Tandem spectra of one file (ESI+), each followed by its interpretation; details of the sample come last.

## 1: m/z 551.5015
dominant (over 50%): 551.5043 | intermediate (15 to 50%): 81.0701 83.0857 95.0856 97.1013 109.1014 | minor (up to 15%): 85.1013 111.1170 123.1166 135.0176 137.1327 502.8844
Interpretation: Best ion formula, uncertain: C35H67O4+. Retention time: 446 s.
Peaks:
  m/z 81.0701 C6H9+
  m/z 83.0857 C6H11+
  m/z 85.1013 C6H13+
  m/z 95.0856 C7H11+
  m/z 97.1013 C7H13+
  m/z 109.1014 C8H13+
  m/z 111.1170 C8H15+
  m/z 123.1166 C9H15+
  m/z 137.1327 C10H17+
  m/z 551.5043 C35H67O4+ precursor

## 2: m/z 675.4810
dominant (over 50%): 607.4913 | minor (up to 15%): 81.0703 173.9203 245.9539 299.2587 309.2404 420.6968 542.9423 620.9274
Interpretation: Ranked ion formulas (unconfirmed): C38H68NaO8+, score 0.61. If right, neutral C38H68O8, [M+Na]+. If C38H68NaO8+: main product ions: 309.2404 C17H34NaO3+, 299.2587 C18H35O3+. Retention time: 447 s.

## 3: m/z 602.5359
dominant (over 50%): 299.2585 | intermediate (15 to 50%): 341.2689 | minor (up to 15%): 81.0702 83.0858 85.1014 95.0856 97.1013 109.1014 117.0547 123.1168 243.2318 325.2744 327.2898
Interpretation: Best ion formula, uncertain: C35H72NO6+. Retention time: 448 s.
Peaks:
  m/z 81.0702 C6H9+
  m/z 83.0858 C6H11+
  m/z 85.1014 C6H13+
  m/z 95.0856 C7H11+
  m/z 97.1013 C7H13+
  m/z 109.1014 C8H13+
  m/z 299.2585 C18H35O3+
  m/z 325.2744 C20H37O3+
  m/z 327.2898 C20H39O3+

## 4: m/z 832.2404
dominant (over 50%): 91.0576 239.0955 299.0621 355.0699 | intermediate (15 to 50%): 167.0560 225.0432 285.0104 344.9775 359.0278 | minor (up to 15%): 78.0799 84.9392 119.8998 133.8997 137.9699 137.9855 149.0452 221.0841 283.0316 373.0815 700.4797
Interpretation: Reads as siloxane background ion. Retention time: 455 s.

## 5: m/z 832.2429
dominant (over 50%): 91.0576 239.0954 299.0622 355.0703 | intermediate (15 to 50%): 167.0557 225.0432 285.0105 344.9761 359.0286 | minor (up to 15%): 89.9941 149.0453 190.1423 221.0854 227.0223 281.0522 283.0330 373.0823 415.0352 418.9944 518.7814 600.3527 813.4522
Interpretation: Reads as siloxane background ion. Retention time: 456 s.

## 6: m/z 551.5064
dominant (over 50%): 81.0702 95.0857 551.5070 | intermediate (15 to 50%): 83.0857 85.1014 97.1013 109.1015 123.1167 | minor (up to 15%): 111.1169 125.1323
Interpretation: Best ion formula, uncertain: C35H67O4+. Retention time: 458 s.
Peaks:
  m/z 81.0702 C6H9+
  m/z 83.0857 C6H11+
  m/z 85.1014 C6H13+
  m/z 95.0857 C7H11+
  m/z 97.1013 C7H13+
  m/z 109.1015 C8H13+
  m/z 111.1169 C8H15+
  m/z 123.1167 C9H15+
  m/z 125.1323 C9H17+
  m/z 551.5070 C35H67O4+ precursor

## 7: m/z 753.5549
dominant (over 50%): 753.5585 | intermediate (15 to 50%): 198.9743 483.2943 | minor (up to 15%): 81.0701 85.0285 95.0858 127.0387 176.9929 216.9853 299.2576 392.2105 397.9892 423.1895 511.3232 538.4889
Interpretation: Fragments with one fitting formula: 95.0858 C7H11+, 85.0285 C4H5O2+, 81.0701 C6H9+. Retention time: 460 s.

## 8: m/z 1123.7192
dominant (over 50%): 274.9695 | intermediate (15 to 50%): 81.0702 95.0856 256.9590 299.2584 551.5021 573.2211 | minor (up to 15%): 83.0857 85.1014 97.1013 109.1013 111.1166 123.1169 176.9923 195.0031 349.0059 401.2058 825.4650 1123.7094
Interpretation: Fragments with one fitting formula: 123.1169 C9H15+, 109.1013 C8H13+, 97.1013 C7H13+, 95.0856 C7H11+, 83.0857 C6H11+, 81.0702 C6H9+. Retention time: 461 s.

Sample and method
Sample origin: Bacillus subtilis
Acquired on: Q Exactive
Study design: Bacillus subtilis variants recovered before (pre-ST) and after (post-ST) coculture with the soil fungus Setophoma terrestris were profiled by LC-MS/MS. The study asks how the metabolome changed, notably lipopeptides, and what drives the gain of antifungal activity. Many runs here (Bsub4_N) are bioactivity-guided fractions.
Title: Bacillus-Fungus interaction IV
